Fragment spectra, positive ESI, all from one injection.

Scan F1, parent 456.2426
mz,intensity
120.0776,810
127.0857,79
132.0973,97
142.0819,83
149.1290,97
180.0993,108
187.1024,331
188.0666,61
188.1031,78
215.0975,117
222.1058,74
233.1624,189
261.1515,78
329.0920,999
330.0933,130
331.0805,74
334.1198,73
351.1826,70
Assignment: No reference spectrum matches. No formula scored well. Observed at 4.5 min.

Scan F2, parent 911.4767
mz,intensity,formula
120.0783,367,C8H10N+
215.1003,450,
233.1588,190,C9H21N4O3+
261.1561,175,
279.1636,181,
317.1474,127,
318.1771,154,
362.1658,999,
363.1661,127,
401.2137,128,
419.2236,229,
475.2525,263,
532.2717,211,
550.3169,173,
615.3025,170,
633.3171,345,
762.3771,284,
911.4758,235,C45H67N8O12+ precursor
Assignment: Likely formula C45H66N8O12 ([M+H]+, ion C45H67N8O12+). Observed at 4.5 min.

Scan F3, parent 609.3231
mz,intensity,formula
123.0517,29,
124.0726,72,
164.0664,41,
180.0986,999,
181.1012,118,
182.0775,96,
287.1335,44,
303.1657,351,
304.1695,79,
317.1474,28,
361.1699,23,
413.2613,25,
484.2381,126,C26H34N3O6+
485.2433,55,
Assignment: Likely formula C33H44N4O7 ([M+H]+, ion C33H45N4O7+). Observed at 4.5 min.
Structure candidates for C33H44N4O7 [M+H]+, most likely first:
- 30% CCC1=C(C)C(Cc2[nH]c(Cc3[nH]c(CC4NC(=O)C(C)=C4CCO)c(C)c3CCC(=O)O)c(CCC(=O)O)c2C)NC1=O
- 4% CC=C1C(=O)NC(Cc2[nH]c(Cc3[nH]c(=CC4NC(=O)C(C)C4CC)c(=CO)c3CCC(=O)O)c(CCC(=O)O)c2C)C1C
- 4% CCC1C(=O)NC(Cc2[nH]c(Cc3[nH]c(C=C4NC(=O)C(C)C4CC)c(C)c3CCC(=O)O)c(CCC(=O)O)c2C)C1=CO
- 62% not listed

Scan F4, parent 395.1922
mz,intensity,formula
120.0776,25,
124.0734,94,C7H10NO+
198.0879,67,C13H12NO+
212.1032,131,C14H14NO+
226.1187,183,C15H16NO+
227.1229,36,
254.1137,46,C16H16NO2+
255.0863,24,
270.1088,47,C16H16NO3+
271.1161,999,
272.1232,575,C16H18NO3+
273.1261,99,
395.1913,81,C23H27N2O4+ precursor
Assignment: Best ion formula, uncertain: C23H27N2O4+. Observed at 4.6 min.

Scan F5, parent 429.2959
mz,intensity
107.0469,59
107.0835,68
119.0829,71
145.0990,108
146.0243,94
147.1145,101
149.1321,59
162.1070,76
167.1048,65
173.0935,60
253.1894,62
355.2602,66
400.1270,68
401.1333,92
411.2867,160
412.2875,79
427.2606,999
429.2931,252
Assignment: Best ion formula, uncertain: C27H41O4+. Observed at 4.6 min.

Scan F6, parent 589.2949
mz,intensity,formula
299.1343,76,
346.1859,136,C22H24N3O+
348.2012,190,
390.1763,65,C23H24N3O3+
392.1918,111,C23H26N3O3+
404.1911,61,C24H26N3O3+
405.1981,67,
406.2066,155,C24H28N3O3+
421.2310,175,
447.2121,61,C28H31O5+
462.1967,226,C26H28N3O5+
463.2029,191,C28H31O6+
464.2122,999,C26H30N3O5+
465.2185,780,C28H33O6+
466.2253,376,C26H32N3O5+
467.2301,73,
587.2800,85,
589.2953,266,C33H41N4O6+ precursor
Assignment: Likely formula C33H40N4O6 ([M+H]+, ion C33H41N4O6+). Likely class: Tetrapyrroles and derivatives. Observed at 4.6 min.
Structure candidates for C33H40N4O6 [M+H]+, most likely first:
- 13% CC=C1C(=CC2=NC(=Cc3[nH]c(CC4NC(=O)C(CC)=C4C)c(C)c3CCC(=O)O)C(CCC(=O)O)=C2C)NC(=O)C1C (in silico)
- 87% not listed

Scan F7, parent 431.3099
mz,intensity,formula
95.0835,233,C7H11+
119.0828,204,C9H11+
133.0985,190,C10H13+
145.0975,372,
147.1130,163,
159.1141,383,C12H15+
161.1279,155,
171.1116,176,
175.1457,142,C13H19+
199.1445,285,C15H19+
213.1593,411,
215.1741,162,
227.1752,260,C17H23+
241.1913,176,C18H25+
255.2043,195,
413.2982,999,C27H41O3+ loss of H2O
414.3042,263,
431.3112,140,C27H43O4+ precursor
Assignment: [M+H-2H2O]+ of C27H46O6; probably CC(CCCC(CO)C(=O)O)C1CCC2C3C(O)CC4CC(O)CCC4(C)C3CC(O)C12C or a near isomer. Observed at 4.7 min.
Structure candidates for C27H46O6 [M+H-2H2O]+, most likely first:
- 31% CC(CCCC(CO)C(=O)O)C1CCC2C3C(O)CC4CC(O)CCC4(C)C3CC(O)C12C
- 7% CC(CCC(O)C(C)C(=O)O)C1CCC2C3C(O)CC4CC(O)CCC4(C)C3CC(O)C12C
- 4% CC(CC(O)CC(C)C1CCC2C3C(O)CC4CC(O)CCC4(C)C3CC(O)C12C)C(=O)O
- 58% not listed

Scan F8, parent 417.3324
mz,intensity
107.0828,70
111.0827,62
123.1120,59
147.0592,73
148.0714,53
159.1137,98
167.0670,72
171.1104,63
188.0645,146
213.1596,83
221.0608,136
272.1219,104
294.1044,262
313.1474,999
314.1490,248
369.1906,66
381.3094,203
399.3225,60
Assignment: Ion formula C27H45O3+; adduct and structure open. A better scan would help confirm this. Some main peaks are unassigned, so the spectrum may be mixed. Observed at 4.7 min.

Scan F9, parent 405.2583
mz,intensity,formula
97.0630,228,C6H9O+
133.0968,173,
157.0977,294,
183.1146,172,C14H15+
185.1299,178,C14H17+
209.1302,210,C16H17+
227.1386,318,C16H19O+
241.1554,218,C17H21O+
268.1780,253,
307.2012,201,C22H27O+ loss of C2H10O4
311.1956,186,C21H27O2+ loss of C3H10O3
323.2337,300,C23H31O+ loss of CH6O4
333.2142,292,
351.2253,798,C24H31O2+ loss of 3 H2O
353.2402,212,
369.2372,999,C24H33O3+ loss of 2 H2O
370.2396,328,
387.2469,200,C24H35O4+ loss of H2O
Assignment: Likely formula C24H36O5 ([M+H]+, ion C24H37O5+). Observed at 4.7 min.
Structure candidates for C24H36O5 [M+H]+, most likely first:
- 33% 7alpha,12alpha-dihydroxy-3-oxochol-4-en-24-oate, CC(CCC(=O)O)C1CCC2C3C(O)CC4=CC(=O)CCC4(C)C3CC(O)C12C
- 20% 6beta,12alpha-Dihydroxy-3-oxochol-4-en-24-oic Acid, CC(CCC(=O)O)C1CCC2C3CC(O)C4=CC(=O)CCC4(C)C3CC(O)C12C
- 47% not listed

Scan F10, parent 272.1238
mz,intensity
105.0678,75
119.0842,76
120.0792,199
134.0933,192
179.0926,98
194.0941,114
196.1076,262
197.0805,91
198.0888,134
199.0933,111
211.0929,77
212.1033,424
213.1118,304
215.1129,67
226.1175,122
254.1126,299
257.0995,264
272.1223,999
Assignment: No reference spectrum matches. Tentative formulas, best first: C16H18NO3+ (score 0.62, explains 84%); C14H19NNaO3+ (score 0.15, explains 97%); C11H18N3O5+ (score 0.11, explains 95%). If right, neutral C16H17NO3, [M+H]+. Under C16H18NO3+: peaks explained: 254.1126 C16H16NO2+, 212.1033 C14H14NO+, 198.0888 C13H12NO+, 194.0941 C14H12N+, 120.0792 C8H10N+, 119.0842 C9H11+, 105.0678 C8H9+. Precursor loses H2O to 254.1126, CH2O2 to 226.1175, C2H4O2 to 212.1033. Observed at 4.8 min.

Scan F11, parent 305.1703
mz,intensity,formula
123.0778,87,C8H11O+
135.0777,141,C9H11O+
149.0938,83,C10H13O+
151.0724,999,C9H11O2+
152.0755,112,
165.0884,73,C10H13O2+
175.0724,135,C11H11O2+
176.0788,140,
177.0874,224,
188.0785,95,
189.0874,749,C12H13O2+
190.0921,125,
191.1029,457,C12H15O2+
203.1029,241,C13H15O2+
215.1116,101,
217.1191,82,C14H17O2+ loss of C4H8O2
224.1212,86,
229.1186,82,C15H17O2+ loss of C3H8O2
Assignment: Likely formula C18H24O4 ([M+H]+, ion C18H25O4+). Observed at 4.8 min.
Structure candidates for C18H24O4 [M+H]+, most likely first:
- 17% CC(=CCCC1(C)CCc2cc(O)c(C)c(C)c2O1)C(=O)O (in silico)
- 83% not listed

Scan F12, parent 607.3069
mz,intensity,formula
148.0724,434,
149.0767,69,
150.0879,47,
166.0831,999,
167.0867,125,
168.0988,139,
273.1562,194,C16H21N2O2+
274.1570,33,
275.1716,55,C16H23N2O2+
291.1665,364,C16H23N2O3+
292.1695,64,
293.1812,166,
357.1403,67,
359.1516,29,
482.2224,96,C26H32N3O6+
483.2245,38,
484.2350,38,
607.3055,37,C33H43N4O7+ precursor
Assignment: Likely formula C33H42N4O7 ([M+H]+, ion C33H43N4O7+). Observed at 4.8 min.

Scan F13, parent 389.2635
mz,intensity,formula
133.0979,327,
143.0826,252,C11H11+
145.0980,276,
157.0975,265,
159.1138,279,C12H15+
175.1084,229,C12H15O+
185.1292,261,C14H17+
197.1290,270,C15H17+
199.1445,216,C15H19+
209.1290,226,C16H17+
211.1444,215,C16H19+
227.1389,330,C16H19O+
245.1496,287,C16H21O2+
317.2227,338,C24H29+ loss of H8O4
335.2318,826,C24H31O+ loss of 3 H2O
353.2427,999,C24H33O2+ loss of 2 H2O
354.2457,246,
371.2528,275,C24H35O3+ loss of H2O
Assignment: Likely 7-Ketodeoxycholic acid, CC(CCC(=O)O)C1CCC2C3C(=O)CC4CC(O)CCC4(C)C3CC(O)C12C (C24H38O5, [M+H-H2O]+). Likely class: Steroids and steroid derivatives. Observed at 4.9 min.
Structure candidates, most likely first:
- 74% 7-Ketodeoxycholic acid, CC(CCC(=O)O)C1CCC2C3C(=O)CC4CC(O)CCC4(C)C3CC(O)C12C as [M+H-H2O]+
- 4% 9(11),(5beta)-Cholenic acid-3alpha-ol-12-one, CC(CCC(=O)O)C1CCC2C3CCC4CC(O)CCC4(C)C3=CC(=O)C12C as [M+H]+
- 22% not listed

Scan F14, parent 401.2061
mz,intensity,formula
116.0148,51,C4H6NOS+
139.0197,51,C7H7OS+
145.0582,98,C5H9N2O3+
154.0297,48,C7H8NOS+
155.1404,72,C10H19O+
220.2032,44,C15H26N+
222.1818,999,C14H24NO+
223.1836,159,
238.1541,47,
239.1426,224,
240.1916,68,C14H26NO2+
246.1813,106,C16H24NO+
262.1761,276,C16H24NO2+
263.1798,53,
280.1688,559,C16H26NOS+
281.1721,117,
308.1641,417,C17H26NO2S+ loss of C2H7NO3
309.1671,96,
Assignment: Likely formula C19H32N2O5S ([M+H]+, ion C19H33N2O5S+). Likely class: Carboxylic acids and derivatives. A better scan would help confirm this. Observed at 5.0 min.

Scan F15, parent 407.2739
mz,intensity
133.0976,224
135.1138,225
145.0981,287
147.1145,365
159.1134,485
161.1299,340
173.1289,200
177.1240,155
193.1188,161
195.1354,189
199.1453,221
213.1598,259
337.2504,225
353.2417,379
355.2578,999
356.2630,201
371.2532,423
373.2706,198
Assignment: Ion formula C24H39O5+; adduct and structure open. Observed at 5.1 min.

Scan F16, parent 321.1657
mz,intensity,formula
105.0659,29,
109.1003,41,C8H13+
137.0570,65,C8H9O2+
137.0950,34,
139.0700,32,
149.0573,26,
151.0728,52,C9H11O2+
165.0518,999,C9H9O3+
166.0549,68,
167.0663,217,
177.0886,28,
187.0723,44,C12H11O2+
189.0877,25,
191.0674,67,C11H11O3+
205.0824,287,C12H13O3+
275.1622,23,
285.1473,29,
303.1530,31,
Assignment: Best ion formula, uncertain: C18H25O5+. Observed at 5.1 min.

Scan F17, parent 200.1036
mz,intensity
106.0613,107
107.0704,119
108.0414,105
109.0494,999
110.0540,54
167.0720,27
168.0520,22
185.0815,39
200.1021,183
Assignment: Best ion formula, uncertain: C13H14NO+. A better scan would help confirm this. Some main peaks are unassigned, so the spectrum may be mixed. Observed at 5.1 min.

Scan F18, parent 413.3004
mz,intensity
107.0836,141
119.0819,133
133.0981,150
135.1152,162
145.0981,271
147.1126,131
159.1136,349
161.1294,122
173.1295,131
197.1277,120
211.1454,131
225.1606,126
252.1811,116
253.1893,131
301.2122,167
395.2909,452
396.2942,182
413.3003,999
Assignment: Ion formula C27H41O3+; adduct and structure open. A better scan would help confirm this. Observed at 5.2 min.

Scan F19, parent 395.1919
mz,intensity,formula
107.0467,226,C7H7O+
134.0571,24,
152.0672,90,
174.0887,25,
198.0868,24,
229.1293,672,
230.1333,108,
243.1442,39,
261.1538,42,
271.1380,122,
272.1298,20,
273.1187,118,C15H17N2O3+
288.1419,251,
289.1506,999,C16H21N2O3+
290.1539,158,
335.1698,82,C21H23N2O2+ loss of C2H4O2
395.1907,119,C23H27N2O4+ precursor
Assignment: Likely formula C23H26N2O4 ([M+H]+, ion C23H27N2O4+). Observed at 5.3 min.

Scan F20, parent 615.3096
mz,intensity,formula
146.0538,79,
164.0689,61,C9H10NO2+
202.0806,635,
253.1297,63,
281.1237,188,
311.1301,46,
313.1481,999,
314.1496,172,
315.1654,366,
316.1690,52,
325.1475,513,
326.1517,86,
327.1635,94,
333.1393,75,
345.1398,53,
367.1572,45,
492.2428,56,
615.3092,163,C33H44N4NaO6+ precursor
Assignment: Tentatively Urobilinogen, CCC1=C(C)C(Cc2[nH]c(Cc3[nH]c(CC4NC(=O)C(C)=C4CC)c(C)c3CCC(=O)O)c(CCC(=O)O)c2C)NC1=O (C33H44N4O6, [M+Na]+). Observed at 5.3 min.
Structure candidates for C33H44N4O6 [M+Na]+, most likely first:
- 55% Urobilinogen, CCC1=C(C)C(Cc2[nH]c(Cc3[nH]c(CC4NC(=O)C(C)=C4CC)c(C)c3CCC(=O)O)c(CCC(=O)O)c2C)NC1=O
- 16% CCC1=C(C)C(Cc2[nH]c(Cc3[nH]c(CC4NC(=O)C(CC)=C4C)c(C)c3CCC(=O)O)c(CCC(=O)O)c2C)NC1=O
- 29% not listed

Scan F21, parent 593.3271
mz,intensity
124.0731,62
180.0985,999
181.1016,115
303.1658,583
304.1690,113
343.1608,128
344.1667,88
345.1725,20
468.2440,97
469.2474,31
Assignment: Tentatively Urobilinogen, CCC1=C(C)C(Cc2[nH]c(Cc3[nH]c(CC4NC(=O)C(C)=C4CC)c(C)c3CCC(=O)O)c(CCC(=O)O)c2C)NC1=O (C33H44N4O6, [M+H]+). Observed at 5.4 min.
Structure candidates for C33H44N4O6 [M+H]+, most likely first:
- 65% Urobilinogen, CCC1=C(C)C(Cc2[nH]c(Cc3[nH]c(CC4NC(=O)C(C)=C4CC)c(C)c3CCC(=O)O)c(CCC(=O)O)c2C)NC1=O
- 6% CCC1=C(C)C(Cc2[nH]c(Cc3[nH]c(CC4NC(=O)C(CC)=C4C)c(C)c3CCC(=O)O)c(CCC(=O)O)c2C)NC1=O
- 29% not listed

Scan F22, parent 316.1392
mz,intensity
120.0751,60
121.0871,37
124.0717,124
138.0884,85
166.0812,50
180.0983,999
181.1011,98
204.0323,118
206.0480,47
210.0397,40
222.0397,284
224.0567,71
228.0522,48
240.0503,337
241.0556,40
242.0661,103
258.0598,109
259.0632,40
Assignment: Reads as calcium adduct ion (CaC13H26NO5+). Observed at 5.4 min.

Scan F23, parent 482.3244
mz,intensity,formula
75.0251,240,C3H7S+
149.0934,277,C10H13O+
159.1132,159,
174.0905,232,C11H12NO+
199.1449,149,C15H19+
209.1285,246,C16H17+
211.1449,175,C16H19+
213.1601,252,C16H21+
225.1596,145,C17H21+
227.1393,215,C16H19O+
227.1770,136,C17H23+
319.2368,461,C24H31+
337.2479,851,C24H33O+
338.2507,184,
380.2926,145,
428.2931,999,C27H42NOS+ loss of 3 H2O
429.2982,419,
446.3073,128,C27H44NO2S+ loss of 2 H2O
Assignment: Tentatively CSCCNC(=O)CCC(C)C1CCC2C3C(O)CC4CC(O)CCC4(C)C3CC(O)C12C (C27H47NO4S, [M+H]+). Observed at 5.4 min.
Structure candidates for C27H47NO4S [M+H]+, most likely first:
- 52% CSCCNC(=O)CCC(C)C1CCC2C3C(O)CC4CC(O)CCC4(C)C3CC(O)C12C
- 9% CSCCNC(=O)CCC(C)C1CCC2C3C(O)C(O)C4CC(O)CCC4(C)C3CCC12C
- 39% not listed

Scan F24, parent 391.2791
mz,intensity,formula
107.0830,246,C8H11+
109.0994,198,C8H13+
119.0825,254,
133.0992,252,C10H13+
135.1151,354,C10H15+
145.0974,335,
147.1136,453,
159.1139,241,C12H15+
161.1289,358,
199.1434,278,
201.1601,265,C15H21+
213.1608,254,C16H21+
215.1753,541,C16H23+
309.2542,482,C23H33+ loss of CH6O4
327.2647,557,C23H35O+ loss of CH2O2 + H2O
337.2512,369,C24H33O+ loss of 3 H2O
355.2589,999,C24H35O2+ loss of 2 H2O
373.2699,450,C24H37O3+ loss of H2O
Assignment: Best ion formula, uncertain: C24H39O4+. A better scan would help confirm this. Observed at 5.4 min.

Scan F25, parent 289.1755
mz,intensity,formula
123.0778,108,C8H11O+
135.0785,143,C9H11O+
145.0980,65,
151.0725,794,C9H11O2+
152.0762,63,
163.1079,99,
173.0928,135,C12H13O+
175.0719,114,C11H11O2+
176.0797,173,
177.0878,330,C11H13O2+
189.0868,121,
190.0929,84,
191.1030,999,C12H15O2+ loss of C6H10O
192.1056,71,
203.1022,195,
205.1171,133,
215.1031,93,C14H15O2+ loss of C4H10O
256.1411,67,
Assignment: Likely formula C18H24O3 ([M+H]+, ion C18H25O3+). Observed at 5.5 min.

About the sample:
Organism: Mus musculus
Acquired on: impact
Study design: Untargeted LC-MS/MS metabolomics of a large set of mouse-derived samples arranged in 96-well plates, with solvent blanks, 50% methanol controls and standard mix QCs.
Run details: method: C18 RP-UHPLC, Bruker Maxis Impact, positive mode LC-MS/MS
Tags: GNPS, Metabolomics, mus musculus
